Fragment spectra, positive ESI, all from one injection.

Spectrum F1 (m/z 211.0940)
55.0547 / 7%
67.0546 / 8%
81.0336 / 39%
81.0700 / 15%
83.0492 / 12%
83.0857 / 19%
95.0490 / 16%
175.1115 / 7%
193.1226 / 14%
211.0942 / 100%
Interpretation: Low-mass fragments fit 83.0857 C6H11+, 83.0492 C5H7O+, 81.0700 C6H9+, 67.0546 C5H7+, 55.0547 C4H7+. Eluted at 3.3 min.

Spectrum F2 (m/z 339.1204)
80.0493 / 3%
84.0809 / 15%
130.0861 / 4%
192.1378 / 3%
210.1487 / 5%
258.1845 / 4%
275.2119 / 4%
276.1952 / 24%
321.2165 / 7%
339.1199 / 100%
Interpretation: Low-mass fragments fit 130.0861 C6H12NO2+, 84.0809 C5H10N+, 80.0493 C5H6N+. Possible markers: 84.0809 (lysine or pipecolate immonium). Eluted at 3.3 min.

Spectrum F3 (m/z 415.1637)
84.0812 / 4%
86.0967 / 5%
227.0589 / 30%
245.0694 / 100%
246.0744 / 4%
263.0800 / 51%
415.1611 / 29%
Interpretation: Low-mass fragments fit 86.0967 C5H12N+. Formula candidates: C17H27N4O6S+ (score 0.13, explains 91%). Eluted at 3.3 min.

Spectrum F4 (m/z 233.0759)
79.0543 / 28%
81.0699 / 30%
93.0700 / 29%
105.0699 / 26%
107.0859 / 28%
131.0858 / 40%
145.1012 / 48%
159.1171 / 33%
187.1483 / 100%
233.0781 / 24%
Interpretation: Low-mass fragments fit 145.1012 C11H13+, 131.0858 C10H11+, 107.0859 C8H11+, 105.0699 C8H9+, 93.0700 C7H9+, 81.0699 C6H9+, 79.0543 C6H7+. Eluted at 3.3 min.

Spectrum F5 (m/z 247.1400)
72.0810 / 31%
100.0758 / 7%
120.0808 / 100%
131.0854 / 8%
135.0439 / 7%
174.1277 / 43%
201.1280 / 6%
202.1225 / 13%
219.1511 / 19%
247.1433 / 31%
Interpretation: Low-mass fragments fit 174.1277 C12H16N+, 120.0808 C8H10N+, 100.0758 C5H10NO+, 72.0810 C4H10N+. Possible markers: 120.0808 (phenylalanine immonium). Eluted at 3.3 min.

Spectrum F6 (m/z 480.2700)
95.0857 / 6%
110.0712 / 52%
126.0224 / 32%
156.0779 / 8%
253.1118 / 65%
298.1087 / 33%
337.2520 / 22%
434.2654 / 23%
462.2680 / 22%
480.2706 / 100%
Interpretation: Mass differences fit CH2O2 to 434.2654. Low-mass fragments fit 110.0712 C5H8N3+, 95.0857 C7H11+. Possible markers: 110.0712 (histidine immonium). Eluted at 3.3 min.

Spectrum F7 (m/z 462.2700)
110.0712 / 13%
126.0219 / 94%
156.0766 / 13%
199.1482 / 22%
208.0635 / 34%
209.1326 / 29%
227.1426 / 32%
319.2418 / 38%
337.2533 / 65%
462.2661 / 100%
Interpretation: Low-mass fragments fit 156.0766 C6H10N3O2+, 110.0712 C5H8N3+. Eluted at 3.3 min.

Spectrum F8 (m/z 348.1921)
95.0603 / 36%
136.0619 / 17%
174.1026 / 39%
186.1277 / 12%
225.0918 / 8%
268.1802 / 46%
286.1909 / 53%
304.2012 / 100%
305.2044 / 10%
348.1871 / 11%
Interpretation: Low-mass fragments fit 174.1026 C10H12N3+, 136.0619 C5H6N5+, 95.0603 C5H7N2+. Possible markers: 136.0619 (protonated adenine). Formula candidates: C18H26N3O4+ (score 0.40, explains 77%). Eluted at 3.3 min.

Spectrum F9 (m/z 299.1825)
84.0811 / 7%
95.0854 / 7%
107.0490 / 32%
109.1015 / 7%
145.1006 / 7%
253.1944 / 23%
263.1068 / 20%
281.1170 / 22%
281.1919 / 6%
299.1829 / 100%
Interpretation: Low-mass fragments fit 145.1006 C11H13+, 109.1015 C8H13+, 95.0854 C7H11+, 84.0811 C5H10N+. Possible markers: 84.0811 (lysine or pipecolate immonium). Eluted at 3.3 min.

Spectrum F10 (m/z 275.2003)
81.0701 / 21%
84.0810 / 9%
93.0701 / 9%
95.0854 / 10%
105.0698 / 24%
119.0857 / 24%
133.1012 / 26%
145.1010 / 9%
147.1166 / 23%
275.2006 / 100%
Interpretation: Low-mass fragments fit 147.1166 C11H15+, 145.1010 C11H13+, 133.1012 C10H13+, 119.0857 C9H11+, 105.0698 C8H9+, 95.0854 C7H11+, 93.0701 C7H9+, 84.0810 C5H10N+, 81.0701 C6H9+. Possible markers: 84.0810 (lysine or pipecolate immonium). Eluted at 3.3 min.

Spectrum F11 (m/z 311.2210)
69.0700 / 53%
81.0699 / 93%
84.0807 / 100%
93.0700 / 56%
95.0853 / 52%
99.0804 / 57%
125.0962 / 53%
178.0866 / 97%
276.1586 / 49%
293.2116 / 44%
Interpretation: Mass differences fit H2O to 293.2116. Low-mass fragments fit 125.0962 C8H13O+, 99.0804 C6H11O+, 95.0853 C7H11+, 93.0700 C7H9+, 84.0807 C5H10N+, 81.0699 C6H9+, 69.0700 C5H9+. Possible markers: 84.0807 (lysine or pipecolate immonium). Eluted at 3.3 min.

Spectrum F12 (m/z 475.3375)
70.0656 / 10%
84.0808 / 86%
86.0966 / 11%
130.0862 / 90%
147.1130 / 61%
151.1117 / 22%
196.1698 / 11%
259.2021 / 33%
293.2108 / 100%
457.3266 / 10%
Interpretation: Mass differences fit H2O to 457.3266. Formula candidates: C24H47N2O7+ (score 0.81, explains 76%). The first would be C24H46N2O7 as [M+H]+. Under C24H47N2O7+: main product ions: 457.3266 C24H45N2O6+, 259.2021 C13H27N2O3+, 196.1698 C12H22NO+, 151.1117 C10H15O+, 147.1130 C6H15N2O2+, 130.0862 C6H12NO2+, 86.0966 C5H12N+, 84.0808 C5H10N+, 70.0656 C4H8N+. Eluted at 3.3 min.

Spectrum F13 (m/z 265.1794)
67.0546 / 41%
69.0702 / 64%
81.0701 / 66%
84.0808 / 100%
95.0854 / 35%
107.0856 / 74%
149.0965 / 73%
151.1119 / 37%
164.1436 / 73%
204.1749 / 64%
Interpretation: Low-mass fragments fit 151.1119 C10H15O+, 149.0965 C10H13O+, 107.0856 C8H11+, 95.0854 C7H11+, 84.0808 C5H10N+, 81.0701 C6H9+, 69.0702 C5H9+, 67.0546 C5H7+. Possible markers: 84.0808 (lysine or pipecolate immonium). Eluted at 3.3 min.

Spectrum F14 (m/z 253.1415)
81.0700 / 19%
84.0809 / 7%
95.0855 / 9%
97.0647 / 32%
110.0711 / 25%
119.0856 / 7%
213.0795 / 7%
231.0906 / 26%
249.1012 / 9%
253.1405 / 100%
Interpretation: Low-mass fragments fit 110.0711 C5H8N3+, 97.0647 C6H9O+, 95.0855 C7H11+, 84.0809 C5H10N+, 81.0700 C6H9+. Possible markers: 110.0711 (histidine immonium), 84.0809 (lysine or pipecolate immonium). Eluted at 3.3 min.

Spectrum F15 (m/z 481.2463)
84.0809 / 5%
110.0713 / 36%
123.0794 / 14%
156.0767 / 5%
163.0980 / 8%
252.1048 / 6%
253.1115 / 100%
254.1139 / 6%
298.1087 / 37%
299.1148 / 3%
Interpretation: Low-mass fragments fit 156.0767 C6H10N3O2+, 110.0713 C5H8N3+, 84.0809 C5H10N+. Possible markers: 110.0713 (histidine immonium). Eluted at 3.3 min.

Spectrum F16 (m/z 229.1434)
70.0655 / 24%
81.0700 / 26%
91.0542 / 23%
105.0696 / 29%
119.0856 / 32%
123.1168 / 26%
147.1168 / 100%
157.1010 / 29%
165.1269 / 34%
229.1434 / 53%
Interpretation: Mass differences fit CH2O2 + H2O to 165.1269. Low-mass fragments fit 123.1168 C9H15+, 81.0700 C6H9+, 70.0655 C4H8N+. Possible markers: 70.0655 (proline immonium). Eluted at 3.3 min.

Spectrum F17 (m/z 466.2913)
81.0701 / 4% = C6H9+
84.0808 / 13% = C5H10N+
86.0963 / 3% = C5H12N+
95.0605 / 7% = C5H7N2+
105.0699 / 4% = C8H9+
110.0712 / 73% = C5H8N3+
112.0867 / 3% = C5H10N3+
156.0766 / 58% = C6H10N3O2+
160.0393 / 4% = C9H6NO2+
466.2920 / 100% = C24H40N3O6+ precursor
Interpretation: Tentative composition C24H40N3O6+. Likely class: Carboxylic acids and derivatives. Eluted at 3.3 min.

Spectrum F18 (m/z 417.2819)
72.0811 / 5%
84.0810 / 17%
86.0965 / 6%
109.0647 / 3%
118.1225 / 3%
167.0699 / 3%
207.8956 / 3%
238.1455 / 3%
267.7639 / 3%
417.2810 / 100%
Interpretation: Low-mass fragments fit 118.1225 C6H16NO+, 109.0647 C7H9O+, 86.0965 C5H12N+, 84.0810 C5H10N+, 72.0811 C4H10N+. Possible markers: 86.0965 (leucine or isoleucine immonium), 84.0810 (lysine or pipecolate immonium). Eluted at 3.4 min.

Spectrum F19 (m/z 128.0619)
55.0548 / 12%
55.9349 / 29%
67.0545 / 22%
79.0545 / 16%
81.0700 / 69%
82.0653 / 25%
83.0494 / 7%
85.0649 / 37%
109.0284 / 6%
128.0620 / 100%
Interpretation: Low-mass fragments fit 67.0545 C5H7+. Eluted at 3.4 min.

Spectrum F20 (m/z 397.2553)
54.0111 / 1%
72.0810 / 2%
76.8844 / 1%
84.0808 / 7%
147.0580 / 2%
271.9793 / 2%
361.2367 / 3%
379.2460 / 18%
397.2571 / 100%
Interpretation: Mass differences fit H2O to 379.2460. Low-mass fragments fit 84.0808 C5H10N+, 72.0810 C4H10N+. Possible markers: 84.0808 (lysine or pipecolate immonium). Eluted at 3.4 min.

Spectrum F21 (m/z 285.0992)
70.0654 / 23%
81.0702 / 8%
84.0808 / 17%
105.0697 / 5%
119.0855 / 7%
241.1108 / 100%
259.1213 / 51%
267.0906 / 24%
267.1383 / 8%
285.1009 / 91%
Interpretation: Mass differences fit CO2 to 241.1108. Low-mass fragments fit 119.0855 C9H11+, 105.0697 C8H9+, 84.0808 C5H10N+, 81.0702 C6H9+, 70.0654 C4H8N+. Possible markers: 84.0808 (lysine or pipecolate immonium), 70.0654 (proline immonium). Eluted at 3.4 min.

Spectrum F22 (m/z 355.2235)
82.0653 / 81% = C5H8N+
84.0808 / 100% = C5H10N+
98.0600 / 11% = C5H8NO+
130.0860 / 20% = C6H12NO2+
208.1329 / 6% = C12H18NO2+
210.1490 / 6% = C12H20NO2+
274.1797 / 6% = C17H24NO2+ (CH7NO3 lost)
291.2063 / 23% = C17H27N2O2+ (CH2O2 + H2O lost)
309.2164 / 31% = C17H29N2O3+ (CH2O2 lost)
355.2207 / 72% = C18H31N2O5+ precursor
Interpretation: Tentative composition C18H31N2O5+. This scan alone may not settle the call. Eluted at 3.4 min.

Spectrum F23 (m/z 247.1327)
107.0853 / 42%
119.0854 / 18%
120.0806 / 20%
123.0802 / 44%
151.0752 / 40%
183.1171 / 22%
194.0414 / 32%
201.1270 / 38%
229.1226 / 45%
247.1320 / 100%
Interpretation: Mass differences fit H2O to 229.1226, CH2O2 to 201.1270, CH2O2 + H2O to 183.1171. Low-mass fragments fit 123.0802 C8H11O+, 119.0854 C9H11+, 107.0853 C8H11+. Eluted at 3.4 min.

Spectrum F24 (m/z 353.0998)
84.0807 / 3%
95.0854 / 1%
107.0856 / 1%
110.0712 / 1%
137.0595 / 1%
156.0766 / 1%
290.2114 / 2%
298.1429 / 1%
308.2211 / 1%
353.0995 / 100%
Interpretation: Low-mass fragments fit 156.0766 C6H10N3O2+, 110.0712 C5H8N3+, 107.0856 C8H11+, 95.0854 C7H11+, 84.0807 C5H10N+. Possible markers: 110.0712 (histidine immonium), 84.0807 (lysine or pipecolate immonium). Eluted at 3.4 min.

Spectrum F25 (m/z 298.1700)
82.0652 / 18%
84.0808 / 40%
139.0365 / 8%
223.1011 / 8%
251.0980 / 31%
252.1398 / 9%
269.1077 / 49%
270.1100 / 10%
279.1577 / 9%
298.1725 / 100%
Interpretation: Low-mass fragments fit 84.0808 C5H10N+, 82.0652 C5H8N+. Possible markers: 84.0808 (lysine or pipecolate immonium). Eluted at 3.4 min.

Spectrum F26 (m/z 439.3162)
84.0809 / 25% = C5H10N+
86.0964 / 3% = C5H12N+
130.0863 / 11% = C6H12NO2+
138.1277 / 4% = C9H16N+
292.2265 / 30% = C18H30NO2+
293.2323 / 2%
310.2368 / 45% = C18H32NO3+
311.2391 / 5%
394.2956 / 21% = C23H40NO4+ (CH3NO lost)
439.3166 / 100% = C24H43N2O5+ precursor
Interpretation: Tentative composition C24H43N2O5+. This scan alone may not settle the call. Eluted at 3.4 min.

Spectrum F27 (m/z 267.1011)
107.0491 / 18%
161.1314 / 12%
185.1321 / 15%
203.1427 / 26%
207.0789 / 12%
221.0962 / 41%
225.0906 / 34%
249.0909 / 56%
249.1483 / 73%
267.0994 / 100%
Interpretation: Mass differences fit H2O to 249.0909, C2H2O to 225.0906, CH2O2 to 221.0962. Low-mass fragments fit 107.0491 C7H7O+. Eluted at 3.4 min.

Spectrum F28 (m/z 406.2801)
62.0604 / 20%
72.0812 / 5%
84.0808 / 27%
86.0603 / 17%
104.0704 / 100%
117.9036 / 5%
137.0963 / 5% = C9H13O+
234.1699 / 18% = C11H24NO4+
363.1820 / 4%
406.2769 / 24% = C20H40NO7+ precursor
Interpretation: Tentative composition C20H40NO7+. Another ion of the same compound would help confirm this. Eluted at 3.4 min.

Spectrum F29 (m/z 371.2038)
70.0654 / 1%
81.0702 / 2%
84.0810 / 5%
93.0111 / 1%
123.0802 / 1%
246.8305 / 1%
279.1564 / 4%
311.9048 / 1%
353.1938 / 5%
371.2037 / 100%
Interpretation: Mass differences fit H2O to 353.1938. Low-mass fragments fit 123.0802 C8H11O+, 84.0810 C5H10N+, 81.0702 C6H9+, 70.0654 C4H8N+. Possible markers: 84.0810 (lysine or pipecolate immonium), 70.0654 (proline immonium). Eluted at 3.4 min.

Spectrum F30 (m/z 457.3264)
84.0808 / 42% = C5H10N+
86.0966 / 18% = C5H12N+
128.0704 / 21% = C6H10NO2+
130.0861 / 24% = C6H12NO2+
139.1116 / 16% = C9H15O+
147.1128 / 16% = C6H15N2O2+
155.1064 / 16% = C9H15O2+
275.2002 / 18%
293.2105 / 100% = C18H29O3+
311.2213 / 40% = C18H31O4+
Interpretation: Tentative composition C24H45N2O6+. This scan alone may not settle the call. Eluted at 3.4 min.

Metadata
Species: Mus musculus
Instrument: Q Exactive
Strain: C57BL/6N
Sleep: ad libitum
Material: stool
Method: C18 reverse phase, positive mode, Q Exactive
Time: necropsy
Extract: methanol-water (1:1)
Treatment: MV
Latitude and longitude as deposited: 42.06 N, 87.67 W
Title: ONR Primary - Stool
